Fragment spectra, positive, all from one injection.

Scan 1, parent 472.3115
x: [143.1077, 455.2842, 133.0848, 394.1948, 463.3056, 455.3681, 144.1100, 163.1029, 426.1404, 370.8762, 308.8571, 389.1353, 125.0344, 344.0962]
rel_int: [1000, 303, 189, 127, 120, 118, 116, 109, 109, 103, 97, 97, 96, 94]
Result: Losses from the precursor: NH3 to 455.2842. Fragments with one fitting formula: 143.1077 C8H15O2+. Elutes at 4.1 min.

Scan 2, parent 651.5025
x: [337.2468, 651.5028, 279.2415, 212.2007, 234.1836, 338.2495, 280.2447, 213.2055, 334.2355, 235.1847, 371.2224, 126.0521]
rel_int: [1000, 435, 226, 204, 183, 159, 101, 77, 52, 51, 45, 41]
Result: Tentative composition C34H68N4NaO6+. Likely class: Carboxylic acids and derivatives. Elutes at 4.1 min.
Assigned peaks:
  651.5028 C34H68N4NaO6+ (precursor)
  212.2007 C13H26NO+

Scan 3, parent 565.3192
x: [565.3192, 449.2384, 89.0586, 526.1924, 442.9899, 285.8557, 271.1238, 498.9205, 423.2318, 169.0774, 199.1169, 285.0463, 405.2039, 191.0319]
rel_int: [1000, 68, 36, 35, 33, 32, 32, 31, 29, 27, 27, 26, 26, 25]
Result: Fragments with one fitting formula: 89.0586 C4H9O2+. Elutes at 4.2 min.

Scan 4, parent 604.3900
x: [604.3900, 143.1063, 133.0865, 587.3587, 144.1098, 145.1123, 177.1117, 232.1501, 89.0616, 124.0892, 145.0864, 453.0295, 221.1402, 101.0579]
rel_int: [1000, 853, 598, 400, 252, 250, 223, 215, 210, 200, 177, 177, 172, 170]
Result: Losses from the precursor: NH3 to 587.3587. Elutes at 4.2 min.

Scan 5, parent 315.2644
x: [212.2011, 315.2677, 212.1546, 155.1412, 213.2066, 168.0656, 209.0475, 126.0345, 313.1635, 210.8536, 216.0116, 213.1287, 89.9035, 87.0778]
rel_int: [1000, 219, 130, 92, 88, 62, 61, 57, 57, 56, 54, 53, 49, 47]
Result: Ion formula C17H35N2O3+; adduct and structure open. This scan alone may not settle the call. Elutes at 4.3 min.
Assigned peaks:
  315.2677 C17H35N2O3+ (precursor)
  212.2011 C13H26NO+
Chance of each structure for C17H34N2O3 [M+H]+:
  2-[3-(decanoylamino)propyl-dimethylazaniumyl]acetate, CCCCCCCCCC(=O)NCCC[N+](C)(C)CC(=O)[O-] (0.48)
  something else (0.52)

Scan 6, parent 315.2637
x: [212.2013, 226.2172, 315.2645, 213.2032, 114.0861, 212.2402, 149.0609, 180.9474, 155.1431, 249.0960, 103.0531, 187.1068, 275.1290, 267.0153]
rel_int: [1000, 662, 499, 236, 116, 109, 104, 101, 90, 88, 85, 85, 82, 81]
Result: Ion formula C17H35N2O3+; adduct and structure open. This scan alone may not settle the call. Elutes at 4.3 min.
Assigned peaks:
  315.2645 C17H35N2O3+ (precursor)
  226.2172 C14H28NO+ (loss of C3H7NO2)
  212.2013 C13H26NO+
  187.1068 C8H15N2O3+
  155.1431 C10H19O+
  149.0609 C9H9O2+
  103.0531 C8H7+
Chance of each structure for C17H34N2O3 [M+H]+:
  2-[3-(decanoylamino)propyl-dimethylazaniumyl]acetate, CCCCCCCCCC(=O)NCCC[N+](C)(C)CC(=O)[O-] (0.43)
  something else (0.57)

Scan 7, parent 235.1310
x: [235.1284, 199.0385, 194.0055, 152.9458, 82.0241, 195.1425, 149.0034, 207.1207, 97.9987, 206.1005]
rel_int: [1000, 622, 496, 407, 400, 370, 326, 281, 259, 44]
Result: Ion formula C12H20NaO3+; adduct and structure open. This ion alone may not settle the call. Much of the strong signal is not assigned to this ion. Elutes at 4.3 min.

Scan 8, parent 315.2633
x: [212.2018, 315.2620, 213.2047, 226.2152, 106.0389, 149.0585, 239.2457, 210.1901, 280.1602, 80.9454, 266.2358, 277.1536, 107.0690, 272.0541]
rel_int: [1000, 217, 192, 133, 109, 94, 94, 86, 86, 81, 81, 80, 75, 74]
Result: Tentative composition C17H35N2O3+. This scan alone may not settle the call. Elutes at 4.4 min.
Assigned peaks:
  315.2620 C17H35N2O3+ (precursor)
  226.2152 C14H28NO+ (loss of C3H7NO2)
  212.2018 C13H26NO+
  149.0585 C9H9O2+
  107.0690 C4H11O3+
Chance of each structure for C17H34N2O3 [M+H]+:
  2-[3-(decanoylamino)propyl-dimethylazaniumyl]acetate, CCCCCCCCCC(=O)NCCC[N+](C)(C)CC(=O)[O-] (0.47)
  something else (0.53)

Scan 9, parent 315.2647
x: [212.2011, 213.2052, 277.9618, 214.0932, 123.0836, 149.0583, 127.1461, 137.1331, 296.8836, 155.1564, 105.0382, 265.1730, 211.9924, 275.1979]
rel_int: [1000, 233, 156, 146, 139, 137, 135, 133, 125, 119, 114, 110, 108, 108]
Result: Tentative composition C17H35N2O3+. This scan alone may not settle the call. Elutes at 4.4 min.

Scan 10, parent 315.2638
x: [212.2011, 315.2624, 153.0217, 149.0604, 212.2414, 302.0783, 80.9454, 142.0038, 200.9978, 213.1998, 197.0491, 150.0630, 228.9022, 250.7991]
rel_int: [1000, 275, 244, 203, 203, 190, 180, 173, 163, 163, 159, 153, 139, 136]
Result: Candidate ion formulas, none certain: C17H35N2O3+ (32% of fragment height). Elutes at 4.5 min.

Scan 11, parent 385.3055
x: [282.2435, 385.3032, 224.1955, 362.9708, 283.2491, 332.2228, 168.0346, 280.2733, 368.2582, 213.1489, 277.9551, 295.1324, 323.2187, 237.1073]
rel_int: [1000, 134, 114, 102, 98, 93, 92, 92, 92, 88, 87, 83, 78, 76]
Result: Candidate ion formulas, none certain: C21H41N2O4+ (34% of fragment height). Elutes at 4.5 min.

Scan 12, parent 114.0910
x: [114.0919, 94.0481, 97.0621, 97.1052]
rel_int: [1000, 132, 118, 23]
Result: Tentative composition C6H12NO+. Elutes at 4.5 min.

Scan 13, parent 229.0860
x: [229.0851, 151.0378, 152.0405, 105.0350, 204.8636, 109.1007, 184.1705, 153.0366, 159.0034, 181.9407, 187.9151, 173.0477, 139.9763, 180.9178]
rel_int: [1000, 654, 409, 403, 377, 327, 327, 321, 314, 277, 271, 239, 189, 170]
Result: C14H13O3+; most likely C14H12O3 as [M+H]+. No structure assigned. Much of the strong signal is not assigned to this ion. Elutes at 4.5 min.

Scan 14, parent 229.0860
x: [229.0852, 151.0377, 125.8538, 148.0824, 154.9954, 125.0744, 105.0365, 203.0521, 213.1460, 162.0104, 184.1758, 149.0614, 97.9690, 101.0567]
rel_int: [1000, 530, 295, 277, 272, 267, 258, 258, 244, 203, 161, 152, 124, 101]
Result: Tentative composition C14H13O3+. Elutes at 4.5 min.

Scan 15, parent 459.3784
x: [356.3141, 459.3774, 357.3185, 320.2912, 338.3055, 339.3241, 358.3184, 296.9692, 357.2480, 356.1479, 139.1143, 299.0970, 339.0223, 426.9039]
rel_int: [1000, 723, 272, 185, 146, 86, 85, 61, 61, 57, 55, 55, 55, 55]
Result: Tentative composition C25H51N2O5+. This scan alone may not settle the call. Elutes at 4.5 min.
Assigned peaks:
  459.3774 C25H51N2O5+ (precursor)
  356.3141 C21H42NO3+
  339.3241 C22H43O2+
  338.3055 C21H40NO2+

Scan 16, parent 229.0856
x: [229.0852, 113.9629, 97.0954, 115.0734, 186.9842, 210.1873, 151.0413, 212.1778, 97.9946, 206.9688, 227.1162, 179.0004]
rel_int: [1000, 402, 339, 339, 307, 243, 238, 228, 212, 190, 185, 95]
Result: Tentative composition C14H13O3+. This scan alone may not settle the call. Much of the strong signal is not assigned to this ion. Elutes at 4.6 min.

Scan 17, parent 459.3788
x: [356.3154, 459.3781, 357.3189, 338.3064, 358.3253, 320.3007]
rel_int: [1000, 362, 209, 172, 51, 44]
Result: Tentative composition C25H51N2O5+. This scan alone may not settle the call. Elutes at 4.6 min.
Assigned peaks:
  459.3781 C25H51N2O5+ (precursor)
  356.3154 C21H42NO3+
  338.3064 C21H40NO2+

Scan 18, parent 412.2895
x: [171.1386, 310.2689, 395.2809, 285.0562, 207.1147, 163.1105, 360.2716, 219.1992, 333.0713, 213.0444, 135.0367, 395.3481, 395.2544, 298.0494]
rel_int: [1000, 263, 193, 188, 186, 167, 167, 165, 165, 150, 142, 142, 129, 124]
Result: Candidate ion formulas, none certain: C23H42NO3S+ (42% of fragment height). Elutes at 4.7 min.

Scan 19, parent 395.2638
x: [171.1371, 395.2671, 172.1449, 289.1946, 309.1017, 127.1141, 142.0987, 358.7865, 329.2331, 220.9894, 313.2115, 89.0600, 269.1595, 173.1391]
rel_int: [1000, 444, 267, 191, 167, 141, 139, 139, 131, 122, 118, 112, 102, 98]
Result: Fragments with one fitting formula: 89.0600 C4H9O2+. Elutes at 4.7 min.

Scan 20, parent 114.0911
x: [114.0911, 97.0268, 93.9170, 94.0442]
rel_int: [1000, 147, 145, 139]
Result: Tentative composition C6H12NO+. Elutes at 4.7 min.

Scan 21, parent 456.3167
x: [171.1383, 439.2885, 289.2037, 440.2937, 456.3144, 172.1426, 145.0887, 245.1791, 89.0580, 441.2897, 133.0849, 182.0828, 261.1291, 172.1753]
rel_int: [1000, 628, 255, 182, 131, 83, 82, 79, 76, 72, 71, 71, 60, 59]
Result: Tentative composition C21H46NO9+. The call may need more than this one scan. Elutes at 4.7 min.
Assigned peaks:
  456.3144 C21H46NO9+ (precursor)
  439.2885 C21H43O9+ (loss of NH3)
  171.1383 C10H19O2+
  133.0849 C6H13O3+

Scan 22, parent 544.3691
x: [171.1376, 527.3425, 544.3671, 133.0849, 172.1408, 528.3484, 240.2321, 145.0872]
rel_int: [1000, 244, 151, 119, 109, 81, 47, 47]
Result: Tentative composition C25H54NO11+. The call may need more than this one scan. Elutes at 4.8 min.
Assigned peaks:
  544.3671 C25H54NO11+ (precursor)
  527.3425 C25H51O11+ (loss of NH3)
  240.2321 C15H30NO+
  171.1376 C10H19O2+
  145.0872 C7H13O3+
  133.0849 C6H13O3+

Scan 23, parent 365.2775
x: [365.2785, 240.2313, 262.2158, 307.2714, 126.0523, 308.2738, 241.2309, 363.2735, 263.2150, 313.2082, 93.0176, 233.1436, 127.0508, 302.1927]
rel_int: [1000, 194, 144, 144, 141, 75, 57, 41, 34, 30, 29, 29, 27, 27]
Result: [M+Na]+ of C19H38N2O3; a weak lead is Lauramidopropyl betaine, CCCCCCCCCCCC(=O)NCCC[N+](C)(C)CC(=O)[O-] or something close to it. Elutes at 4.8 min.
Assigned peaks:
  365.2785 C19H38N2NaO3+ (precursor)
  240.2313 C15H30NO+
  126.0523 C4H9NNaO2+
Chance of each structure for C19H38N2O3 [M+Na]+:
  Lauramidopropyl betaine, CCCCCCCCCCCC(=O)NCCC[N+](C)(C)CC(=O)[O-] (0.64)
  something else (0.36)

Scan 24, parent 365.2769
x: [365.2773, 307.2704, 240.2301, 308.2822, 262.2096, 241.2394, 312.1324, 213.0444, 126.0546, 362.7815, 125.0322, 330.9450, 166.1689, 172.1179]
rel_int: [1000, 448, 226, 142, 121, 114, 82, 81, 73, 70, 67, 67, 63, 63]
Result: [M+Na]+ of C19H38N2O3; a weak lead is Lauramidopropyl betaine, CCCCCCCCCCCC(=O)NCCC[N+](C)(C)CC(=O)[O-] or something close to it. Elutes at 4.8 min.

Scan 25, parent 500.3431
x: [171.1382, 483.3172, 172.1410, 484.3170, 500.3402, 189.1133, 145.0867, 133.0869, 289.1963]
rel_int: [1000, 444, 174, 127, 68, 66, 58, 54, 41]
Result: Tentative composition C23H50NO10+. Elutes at 4.9 min.
Assigned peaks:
  500.3402 C23H50NO10+ (precursor)
  483.3172 C23H47O10+ (loss of NH3)
  189.1133 C9H17O4+
  171.1382 C10H19O2+
  145.0867 C7H13O3+
  133.0869 C6H13O3+

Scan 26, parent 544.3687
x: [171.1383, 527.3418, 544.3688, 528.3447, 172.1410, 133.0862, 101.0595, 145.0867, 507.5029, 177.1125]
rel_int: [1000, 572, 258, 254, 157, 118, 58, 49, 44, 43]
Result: Tentative composition C25H54NO11+. The call may need more than this one scan. Elutes at 4.9 min.
Assigned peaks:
  544.3688 C25H54NO11+ (precursor)
  527.3418 C25H51O11+ (loss of NH3)
  177.1125 C8H17O4+
  171.1383 C10H19O2+
  145.0867 C7H13O3+
  133.0862 C6H13O3+
  101.0595 C5H9O2+

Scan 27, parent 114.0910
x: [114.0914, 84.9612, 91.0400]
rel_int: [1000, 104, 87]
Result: Ion formula C6H12NO+; adduct and structure open. This scan alone may not settle the call. Elutes at 5.1 min.

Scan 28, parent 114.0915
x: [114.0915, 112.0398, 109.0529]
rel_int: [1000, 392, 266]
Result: Ion formula C6H12NO+; adduct and structure open. This scan alone may not settle the call. Elutes at 5.2 min.

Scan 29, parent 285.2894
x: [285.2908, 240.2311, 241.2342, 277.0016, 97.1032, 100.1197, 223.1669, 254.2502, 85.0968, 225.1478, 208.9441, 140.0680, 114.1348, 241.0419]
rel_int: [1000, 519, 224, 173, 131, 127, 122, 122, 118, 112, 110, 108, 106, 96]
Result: Ion formula C17H37N2O+; adduct and structure open. This scan alone may not settle the call. Elutes at 5.2 min.

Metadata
Study organism: Homo sapiens
MS platform: maXis
Preparation in this study: Products extracted in 50:50 ethanol/water, dried, resuspended with internal standards (fluconazole, amitriptyline); UPLC C18 column, maXis Q-TOF, positive ESI, data-dependent MS/MS, m/z 80-2000.
Material: personal beauty product
Method: UPLC-Q-TOF maXis positive mode
Project: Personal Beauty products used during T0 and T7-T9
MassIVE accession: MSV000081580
